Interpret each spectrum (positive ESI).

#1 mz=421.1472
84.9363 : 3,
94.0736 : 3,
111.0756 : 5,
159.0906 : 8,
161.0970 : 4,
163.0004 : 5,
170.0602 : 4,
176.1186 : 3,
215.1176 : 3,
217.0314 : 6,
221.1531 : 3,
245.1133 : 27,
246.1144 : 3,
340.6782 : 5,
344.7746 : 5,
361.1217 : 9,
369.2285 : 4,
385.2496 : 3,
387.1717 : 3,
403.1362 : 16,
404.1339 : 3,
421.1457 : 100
Ion formula probably C19H26NaO9+.

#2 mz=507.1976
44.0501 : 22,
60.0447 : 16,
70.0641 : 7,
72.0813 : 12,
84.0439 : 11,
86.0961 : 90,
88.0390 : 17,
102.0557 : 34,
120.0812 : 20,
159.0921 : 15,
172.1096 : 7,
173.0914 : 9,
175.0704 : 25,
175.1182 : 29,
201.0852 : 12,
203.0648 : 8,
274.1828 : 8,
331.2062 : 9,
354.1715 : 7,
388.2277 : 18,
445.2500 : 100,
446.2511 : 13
Low-mass fragments fit 173.0914 C7H13N2O3+, 120.0812 C8H10N+, 88.0390 C3H6NO2+, 86.0961 C5H12N+, 84.0439 C4H6NO+, 72.0813 C4H10N+, 60.0447 C2H6NO+, 44.0501 C2H6N+. Commonly read as 120.0812 (phenylalanine immonium), 86.0961 (leucine or isoleucine immonium), though other structures fit.

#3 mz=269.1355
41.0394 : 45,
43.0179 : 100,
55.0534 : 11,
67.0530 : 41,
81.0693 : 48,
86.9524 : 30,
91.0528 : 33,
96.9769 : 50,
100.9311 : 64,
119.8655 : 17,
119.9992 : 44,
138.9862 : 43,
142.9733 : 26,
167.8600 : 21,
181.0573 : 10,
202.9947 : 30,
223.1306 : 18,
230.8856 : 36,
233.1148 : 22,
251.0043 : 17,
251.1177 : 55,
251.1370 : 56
Precursor loses 2 H2O to 233.1148, CH2O2 to 223.1306. Low-mass fragments fit 81.0693 C6H9+, 55.0534 C4H7+, 43.0179 C2H3O+.

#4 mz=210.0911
57.0706 : 5,
82.9561 : 3,
100.0751 : 3,
120.0730 : 2,
135.0450 : 4,
149.0112 : 2,
154.1178 : 5,
159.1178 : 3,
164.0784 : 7,
167.0757 : 8,
180.0801 : 78 C13H10N+ (loss of CH2O),
181.0873 : 15 C13H11N+•,
182.0953 : 100 C13H12N+ (loss of CO),
192.0690 : 4,
210.0897 : 98 C14H12NO+ precursor
Ion formula probably C14H12NO+. The call may need more than this one scan. Confidence 0.84.
Possible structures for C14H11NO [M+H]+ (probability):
- 9,10-dihydroacridine-9-carbaldehyde, O=CC1c2ccccc2Nc2ccccc21, p=0.10
- something else, p=0.90

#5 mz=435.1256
44.0497 : 3,
101.0204 : 2 C2H6NaO3+,
110.0703 : 3,
118.0866 : 2,
162.9997 : 2 C6H4NaO4+,
184.0206 : 1,
185.0939 : 2 C11H14NaO+,
215.0857 : 2 C17H11+,
234.9503 : 2,
259.0922 : 36 C13H16NaO4+,
259.1438 : 2,
260.0951 : 6,
287.0641 : 2,
301.0485 : 2,
345.6824 : 3,
355.0872 : 2,
367.7975 : 1,
375.1003 : 7,
383.1894 : 2,
400.0096 : 2,
417.1150 : 7 C19H22NaO9+ (loss of H2O),
435.1255 : 100 C19H24NaO10+ precursor
Ion formula probably C19H24NaO10+. Confidence 0.80.

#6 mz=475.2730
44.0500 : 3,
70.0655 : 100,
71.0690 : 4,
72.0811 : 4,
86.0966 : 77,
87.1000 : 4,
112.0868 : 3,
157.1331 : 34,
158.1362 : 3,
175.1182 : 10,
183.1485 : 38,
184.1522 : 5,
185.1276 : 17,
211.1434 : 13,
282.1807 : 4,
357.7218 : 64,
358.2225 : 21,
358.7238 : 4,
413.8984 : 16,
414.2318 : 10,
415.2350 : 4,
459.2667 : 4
Low-mass fragments fit 157.1331 C8H17N2O+, 86.0966 C5H12N+, 70.0655 C4H8N+. Commonly read as 86.0966 (leucine or isoleucine immonium), 70.0655 (proline immonium), though other structures fit.

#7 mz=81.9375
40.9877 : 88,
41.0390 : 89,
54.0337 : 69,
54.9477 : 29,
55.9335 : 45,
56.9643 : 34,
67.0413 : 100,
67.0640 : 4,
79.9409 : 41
Unknown.

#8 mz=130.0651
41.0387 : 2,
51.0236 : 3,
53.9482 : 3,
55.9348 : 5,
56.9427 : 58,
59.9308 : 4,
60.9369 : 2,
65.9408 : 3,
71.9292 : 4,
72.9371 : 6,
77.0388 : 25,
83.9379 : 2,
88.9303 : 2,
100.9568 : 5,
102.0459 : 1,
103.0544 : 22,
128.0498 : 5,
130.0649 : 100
Composition C9H8N+; not identified further.

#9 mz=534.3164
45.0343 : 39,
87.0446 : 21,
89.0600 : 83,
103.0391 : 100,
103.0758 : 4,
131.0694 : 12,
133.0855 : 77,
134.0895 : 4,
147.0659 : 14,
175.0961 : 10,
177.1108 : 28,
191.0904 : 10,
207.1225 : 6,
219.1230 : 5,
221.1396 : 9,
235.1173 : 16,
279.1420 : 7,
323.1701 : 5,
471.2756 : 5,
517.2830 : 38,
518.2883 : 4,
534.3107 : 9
Low-mass fragments fit 133.0855 C6H13O3+, 103.0391 C4H7O3+, 89.0600 C4H9O2+, 87.0446 C4H7O2+. Commonly read as 133.0855 (polyethylene glycol unit), 89.0600 (polyethylene glycol unit), though other structures fit.

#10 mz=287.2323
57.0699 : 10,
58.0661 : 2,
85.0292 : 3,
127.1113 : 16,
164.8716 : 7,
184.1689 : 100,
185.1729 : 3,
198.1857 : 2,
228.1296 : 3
Low-mass fragments fit 57.0699 C4H9+. Tentative formulas, best first: C15H31N2O3+ 0.36.

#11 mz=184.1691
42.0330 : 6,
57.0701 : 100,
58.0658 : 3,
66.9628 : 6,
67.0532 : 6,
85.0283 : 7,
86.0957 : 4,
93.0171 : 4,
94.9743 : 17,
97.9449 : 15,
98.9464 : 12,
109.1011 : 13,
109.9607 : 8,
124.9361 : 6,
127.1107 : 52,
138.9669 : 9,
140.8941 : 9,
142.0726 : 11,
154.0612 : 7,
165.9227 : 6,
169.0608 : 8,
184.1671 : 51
Low-mass fragments fit 109.1011 C8H13+, 57.0701 C4H9+, 42.0330 C2H4N+. Tentative formulas, best first: C11H22NO+ 0.45.

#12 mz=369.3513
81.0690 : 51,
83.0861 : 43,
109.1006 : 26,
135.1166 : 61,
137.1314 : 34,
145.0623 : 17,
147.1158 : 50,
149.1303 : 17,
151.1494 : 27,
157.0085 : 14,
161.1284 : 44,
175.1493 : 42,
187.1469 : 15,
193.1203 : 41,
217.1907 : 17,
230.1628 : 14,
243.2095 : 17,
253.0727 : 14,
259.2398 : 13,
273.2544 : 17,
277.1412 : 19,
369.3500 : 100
Low-mass fragments fit 161.1284 C7H17N2O2+, 147.1158 C11H15+, 137.1314 C10H17+, 135.1166 C10H15+, 109.1006 C8H13+, 83.0861 C6H11+, 81.0690 C6H9+.

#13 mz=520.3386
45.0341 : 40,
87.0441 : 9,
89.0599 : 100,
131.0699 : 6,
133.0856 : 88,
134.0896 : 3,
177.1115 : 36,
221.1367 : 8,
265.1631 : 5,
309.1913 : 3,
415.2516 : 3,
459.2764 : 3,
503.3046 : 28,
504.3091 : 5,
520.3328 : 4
Low-mass fragments fit 133.0856 C6H13O3+, 131.0699 C6H11O3+, 89.0599 C4H9O2+, 87.0441 C4H7O2+, 45.0341 C2H5O+. Commonly read as 133.0856 (polyethylene glycol unit), 89.0599 (polyethylene glycol unit), though other structures fit. Tentative formulas, best first: C28H46N3O6+ 0.23.

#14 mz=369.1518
81.0705 : 3,
109.1008 : 4 C8H13+,
123.1169 : 2,
135.1166 : 4 C10H15+,
147.0993 : 2,
147.1167 : 13 C11H15+,
149.1303 : 5,
161.1311 : 8,
162.9999 : 3,
163.1503 : 4,
175.1471 : 4 C13H19+,
181.0112 : 7 C6H6NaO5+,
189.1621 : 3,
193.1187 : 88 C10H18NaO2+,
193.1922 : 3,
194.1210 : 3,
199.0193 : 18,
203.1785 : 4,
217.0303 : 3,
257.2264 : 3,
293.1376 : 3,
369.1507 : 100 C16H26NaO8+ precursor
Ion C16H26NaO8+, likely [M+Na]+ of C16H26O8; structure open. Confidence 0.87.

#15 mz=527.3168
70.0648 : 9 C4H8N+,
86.0962 : 64 C5H12N+,
116.0703 : 53 C5H10NO2+,
147.0745 : 9,
156.0765 : 11 C6H10N3O2+,
196.1420 : 9,
197.1271 : 15 C10H17N2O2+,
214.1526 : 30,
225.1211 : 27,
242.1510 : 40,
299.1711 : 79 C13H23N4O4+,
300.1712 : 9,
357.1382 : 10 C14H21N4O7+,
366.2512 : 12,
367.2297 : 18 C13H31N6O6+,
384.2564 : 35,
390.2095 : 10,
394.2455 : 34,
395.2346 : 14,
412.2523 : 100,
509.3049 : 21 C24H41N6O6+ (loss of H2O),
510.3098 : 9
Ion C24H43N6O7+, likely [M+H]+ of C24H42N6O7; structure open. Likely class: Polypeptides. Confidence 0.96.

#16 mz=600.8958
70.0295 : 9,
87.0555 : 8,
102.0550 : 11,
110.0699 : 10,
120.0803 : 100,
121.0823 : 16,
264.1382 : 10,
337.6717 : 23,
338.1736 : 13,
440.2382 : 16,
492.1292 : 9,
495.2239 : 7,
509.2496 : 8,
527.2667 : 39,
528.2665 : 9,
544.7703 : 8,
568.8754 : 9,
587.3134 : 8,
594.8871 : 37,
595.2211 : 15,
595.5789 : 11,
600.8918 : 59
Low-mass fragments fit 120.0803 C8H10N+, 102.0550 C4H8NO2+, 87.0555 C3H7N2O+. Commonly read as 120.0803 (phenylalanine immonium), though other structures fit.

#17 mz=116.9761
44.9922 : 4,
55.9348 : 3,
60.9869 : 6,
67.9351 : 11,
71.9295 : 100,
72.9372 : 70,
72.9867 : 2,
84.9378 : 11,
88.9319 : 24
Reads as inorganic or metal-containing ion. Confidence 0.80.

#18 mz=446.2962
45.0342 : 37 C2H5O+,
59.0493 : 82 C3H7O+,
86.0970 : 9,
87.0997 : 6,
89.0601 : 78 C4H9O2+,
102.0892 : 4,
103.0755 : 100 C5H11O2+ from *CCOCCOC,
133.0854 : 57 C6H13O3+,
147.1004 : 49 C7H15O3+ from *CCOCCOCCOC,
148.0644 : 8,
177.1124 : 21 C8H17O4+,
219.0957 : 5,
285.1823 : 5,
369.8801 : 5,
385.1268 : 5,
385.2344 : 4,
393.1217 : 4,
397.9439 : 4,
429.2699 : 17 C19H41O10+ (loss of NH3),
430.0916 : 5,
430.1322 : 4,
446.2940 : 9 C19H44NO10+ precursor
[M+NH4]+ of C19H40O10, probably nonaethylene glycol monomethyl ether, COCCOCCOCCOCCOCCOCCOCCOCCOCCO. Confidence 0.72.
Possible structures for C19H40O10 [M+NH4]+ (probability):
- nonaethylene glycol monomethyl ether, COCCOCCOCCOCCOCCOCCOCCOCCOCCO, p=0.72
- something else, p=0.28

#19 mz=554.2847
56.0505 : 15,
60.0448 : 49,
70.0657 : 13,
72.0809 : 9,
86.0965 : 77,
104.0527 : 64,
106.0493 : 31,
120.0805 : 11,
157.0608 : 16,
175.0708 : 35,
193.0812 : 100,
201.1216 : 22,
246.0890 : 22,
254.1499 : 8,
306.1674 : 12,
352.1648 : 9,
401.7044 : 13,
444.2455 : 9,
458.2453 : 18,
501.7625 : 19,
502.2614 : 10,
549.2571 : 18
Low-mass fragments fit 157.0608 C6H9N2O3+, 120.0805 C8H10N+, 106.0493 C3H8NO3+, 86.0965 C5H12N+, 72.0809 C4H10N+, 70.0657 C4H8N+, 60.0448 C2H6NO+. Commonly read as 86.0965 (leucine or isoleucine immonium), though other structures fit.

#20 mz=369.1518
71.0854 : 8 C5H11+,
109.1014 : 8 C8H13+,
120.0779 : 4,
121.0986 : 6,
123.1160 : 8 C9H15+,
135.1169 : 15 C10H15+,
137.1303 : 5,
147.1145 : 12,
149.1311 : 6 C11H17+,
153.0659 : 4,
161.1315 : 21 C12H17+,
175.1463 : 4,
181.0099 : 7 C6H6NaO5+,
193.1189 : 100 C10H18NaO2+,
199.0188 : 19,
215.1813 : 6,
217.1945 : 6,
233.2245 : 7,
237.1101 : 5 C11H18NaO4+,
243.2067 : 8,
257.2296 : 8,
369.1511 : 79 C16H26NaO8+ precursor
Ion formula probably C16H26NaO8+. Confidence 0.87.

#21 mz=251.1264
43.0174 : 5 C2H3O+,
73.0290 : 15 C3H5O2+,
79.0541 : 22 C6H7+,
81.0699 : 20 C6H9+,
83.0476 : 6,
85.0280 : 100 C4H5O2+,
93.0694 : 12 C7H9+,
98.9818 : 17,
106.0713 : 4,
115.0415 : 6,
121.0646 : 4 C8H9O+,
122.9520 : 7,
125.0564 : 6,
131.0799 : 7,
158.0973 : 8,
171.9764 : 7,
177.9299 : 8,
195.0996 : 7,
205.0204 : 7,
219.0634 : 3,
233.0629 : 6,
251.1234 : 4
Ion formula probably C14H19O4+. The call may need more than this one scan. Confidence 0.54.

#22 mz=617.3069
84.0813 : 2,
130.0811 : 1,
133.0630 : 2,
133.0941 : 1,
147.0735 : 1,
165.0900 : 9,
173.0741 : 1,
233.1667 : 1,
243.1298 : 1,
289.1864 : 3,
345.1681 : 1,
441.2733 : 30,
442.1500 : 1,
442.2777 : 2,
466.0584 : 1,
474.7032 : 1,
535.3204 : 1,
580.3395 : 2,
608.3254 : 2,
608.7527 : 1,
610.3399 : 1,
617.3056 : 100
Precursor loses C6H8O6 to 441.2733. Low-mass fragments fit 84.0813 C5H10N+.

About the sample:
Source: Homo sapiens
Instrument: 6545 Q-TOF LC/MS
Study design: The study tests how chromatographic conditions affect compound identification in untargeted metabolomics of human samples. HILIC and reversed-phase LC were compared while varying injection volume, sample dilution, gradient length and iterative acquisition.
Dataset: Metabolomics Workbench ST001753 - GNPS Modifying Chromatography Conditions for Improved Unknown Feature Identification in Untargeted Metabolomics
